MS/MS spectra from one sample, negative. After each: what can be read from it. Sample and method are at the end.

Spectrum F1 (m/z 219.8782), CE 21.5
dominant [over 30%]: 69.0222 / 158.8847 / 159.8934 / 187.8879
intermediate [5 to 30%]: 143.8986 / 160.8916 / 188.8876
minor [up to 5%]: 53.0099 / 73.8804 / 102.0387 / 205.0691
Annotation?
Reads as inorganic or metal-containing ion. Estimated probability 0.80. Observed at 510 s.

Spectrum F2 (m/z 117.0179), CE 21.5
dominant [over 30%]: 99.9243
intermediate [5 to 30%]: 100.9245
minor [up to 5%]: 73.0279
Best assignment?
Reads as inorganic or metal-containing ion. Estimated probability 0.80. The spectrum may be mixed. Observed at 510 s.

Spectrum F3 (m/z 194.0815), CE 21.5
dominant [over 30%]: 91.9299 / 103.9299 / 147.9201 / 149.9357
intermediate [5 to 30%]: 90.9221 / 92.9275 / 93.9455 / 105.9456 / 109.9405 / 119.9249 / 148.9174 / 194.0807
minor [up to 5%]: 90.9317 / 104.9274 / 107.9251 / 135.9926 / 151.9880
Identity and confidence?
Reads as inorganic or metal-containing ion. Estimated probability 0.80. The spectrum may be mixed. Observed at 510 s.

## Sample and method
Sample origin: Solanum lycopersicum
MS platform: Thermo Q Exactive Plus Orbitrap
Extract: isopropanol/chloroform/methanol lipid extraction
Strain: Moneymaker
Method: C30 reversed phase, negative mode
Treatment: hypoxia (48 h waterlogging)
Material: roots
Title: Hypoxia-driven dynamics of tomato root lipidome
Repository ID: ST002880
